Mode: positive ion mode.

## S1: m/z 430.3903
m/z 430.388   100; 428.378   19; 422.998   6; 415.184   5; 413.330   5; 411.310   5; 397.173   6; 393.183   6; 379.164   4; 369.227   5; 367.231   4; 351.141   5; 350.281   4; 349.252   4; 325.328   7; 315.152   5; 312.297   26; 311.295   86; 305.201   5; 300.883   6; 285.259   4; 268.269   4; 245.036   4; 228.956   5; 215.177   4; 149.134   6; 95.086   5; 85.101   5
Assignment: Tentative composition C25H52NO4+. (p = 0.59). RT = 402 s.
Peak assignments: 430.388: precursor | 311.295: C20H39O2+ (C5H13NO2 lost) | 149.134: C11H17+ | 95.086: C7H11+ | 85.101: C6H13+

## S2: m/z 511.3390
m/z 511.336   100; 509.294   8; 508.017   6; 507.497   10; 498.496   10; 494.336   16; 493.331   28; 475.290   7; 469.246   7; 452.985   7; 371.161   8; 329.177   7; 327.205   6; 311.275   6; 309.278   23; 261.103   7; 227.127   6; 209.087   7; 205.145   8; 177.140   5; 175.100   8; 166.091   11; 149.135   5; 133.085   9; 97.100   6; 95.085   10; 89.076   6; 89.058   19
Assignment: Mass differences fit H2O to 493.331. Ranked ion formulas (unconfirmed): C27H47N2O7+ (64% of fragment height). The first would be C27H46N2O7 as [M+H]+. Assuming C27H47N2O7+: main product ions: 493.331 C27H45N2O6+, 311.275 C23H35+, 309.278 C20H37O2+, 261.103 C17H13N2O+, 227.127 C12H19O4+, 205.145 C10H21O4+, 177.140 C11H17N2+, 97.100 C7H13+, 95.085 C7H11+. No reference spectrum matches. RT = 373 s

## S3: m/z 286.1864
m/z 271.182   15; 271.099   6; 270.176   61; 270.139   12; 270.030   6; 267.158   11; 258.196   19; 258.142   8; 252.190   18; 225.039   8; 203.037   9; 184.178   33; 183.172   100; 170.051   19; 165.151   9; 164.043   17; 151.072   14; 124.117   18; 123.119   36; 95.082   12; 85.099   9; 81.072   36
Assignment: Fragments with one fitting formula: 123.119 C9H15+, 85.099 C6H13+. No confident formula. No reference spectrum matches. RT = 326 s

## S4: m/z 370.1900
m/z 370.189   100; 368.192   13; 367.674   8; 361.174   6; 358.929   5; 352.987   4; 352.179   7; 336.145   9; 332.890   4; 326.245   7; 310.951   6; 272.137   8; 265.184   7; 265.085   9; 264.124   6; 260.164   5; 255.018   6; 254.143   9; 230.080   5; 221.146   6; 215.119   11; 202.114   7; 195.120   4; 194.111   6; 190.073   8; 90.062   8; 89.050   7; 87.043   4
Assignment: Mass differences fit H2O to 352.179. Fragments with one fitting formula: 87.043 C4H7O2+. No confident formula. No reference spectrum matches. RT = 171 s

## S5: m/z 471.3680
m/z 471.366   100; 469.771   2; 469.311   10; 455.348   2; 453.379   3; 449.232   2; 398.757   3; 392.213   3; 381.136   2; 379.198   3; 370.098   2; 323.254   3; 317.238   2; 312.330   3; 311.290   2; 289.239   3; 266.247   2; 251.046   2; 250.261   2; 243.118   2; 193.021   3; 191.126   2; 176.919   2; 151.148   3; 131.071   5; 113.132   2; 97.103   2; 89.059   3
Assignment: Fragments with one fitting formula: 113.132 C8H17+, 97.103 C7H13+, 89.059 C4H9O2+. Commonly read as 89.059 (polyethylene glycol unit), though other structures fit. No confident formula. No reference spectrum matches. RT = 453 s

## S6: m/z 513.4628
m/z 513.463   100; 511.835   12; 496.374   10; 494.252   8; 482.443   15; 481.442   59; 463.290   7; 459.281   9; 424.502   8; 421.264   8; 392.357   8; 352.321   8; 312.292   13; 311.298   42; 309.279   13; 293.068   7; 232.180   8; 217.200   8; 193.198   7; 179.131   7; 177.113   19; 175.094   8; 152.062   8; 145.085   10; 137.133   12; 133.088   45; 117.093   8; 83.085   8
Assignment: Fragments with one fitting formula: 137.133 C10H17+, 83.085 C6H11+. No confident formula. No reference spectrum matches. RT = 415 s

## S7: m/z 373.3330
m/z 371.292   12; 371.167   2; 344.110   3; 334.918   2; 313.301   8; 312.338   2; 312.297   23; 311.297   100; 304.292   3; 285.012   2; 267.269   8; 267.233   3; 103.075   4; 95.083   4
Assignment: Likely formula C22H44O4 ([M+H]+, ion C22H45O4+). A better scan would help confirm this. (p = 0.71). RT = 496 s.
Peak assignments: 311.297: C20H39O2+ (C2H6O2 lost) | 267.269: C18H35O+ (C4H10O3 lost) | 103.075: C5H11O2+
Ranked candidates for C22H44O4 [M+H]+: 2-(2-hydroxyethoxy)ethyl octadecanoate, CCCCCCCCCCCCCCCCCC(=O)OCCOCCO: 0.31 | 2-(2-hydroxyethoxy)ethyl 16-methylheptadecanoate, CC(C)CCCCCCCCCCCCCCC(=O)OCCOCCO: 0.06 | 2-(2-hydroxyethoxy)ethyl 2-octyldecanoate, CCCCCCCCC(CCCCCCCC)C(=O)OCCOCCO: 0.03 | none of these: 0.60

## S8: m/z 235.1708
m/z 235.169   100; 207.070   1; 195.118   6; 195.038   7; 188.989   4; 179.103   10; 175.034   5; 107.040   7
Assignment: Composition C15H23O2+; not identified further. A better scan would help confirm this. RT = 354 s

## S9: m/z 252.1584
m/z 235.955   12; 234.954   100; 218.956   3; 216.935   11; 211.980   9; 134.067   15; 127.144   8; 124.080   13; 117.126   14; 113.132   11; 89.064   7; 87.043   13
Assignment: Fragments with one fitting formula: 117.126 C7H17O+, 113.132 C8H17+, 87.043 C4H7O2+. No confident formula. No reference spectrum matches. RT = 168 s

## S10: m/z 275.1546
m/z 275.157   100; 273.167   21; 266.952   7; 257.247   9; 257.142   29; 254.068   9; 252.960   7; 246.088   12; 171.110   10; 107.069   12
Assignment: Mass differences fit H2O to 257.142. Fragments with one fitting formula: 107.069 C4H11O3+. No confident formula. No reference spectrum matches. RT = 377 s

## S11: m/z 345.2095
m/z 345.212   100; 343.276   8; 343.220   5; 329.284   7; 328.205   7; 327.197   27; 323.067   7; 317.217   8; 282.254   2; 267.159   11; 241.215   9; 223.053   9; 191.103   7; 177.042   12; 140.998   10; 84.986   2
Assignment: Mass differences fit H2O to 327.197, CO to 317.217. No confident formula. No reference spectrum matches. RT = 373 s

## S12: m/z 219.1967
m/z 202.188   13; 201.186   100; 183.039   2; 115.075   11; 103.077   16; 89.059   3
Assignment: Tentative composition C12H27O3+. A better scan would help confirm this. (p = 0.82). RT = 377 s.
Peak assignments: 201.186: C12H25O2+ (H2O lost) | 115.075: C6H11O2+ (C6H16O lost)
Ranked candidates for C12H26O3 [M+H]+: 8,8-Dimethoxy-2,6-dimethyl-2-octanol, COC(CC(C)CCCC(C)(C)O)OC: 0.31 | none of these: 0.69

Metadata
Organism: Homo sapiens
MS platform: maXis
Method: C18 reverse phase, ESI positive, maXis
Extract: ethanol-water 1:1
Material: facial skin swab
Clinical group: healthy
Project: Shiseido skin samples
Tags: skin, beauty products
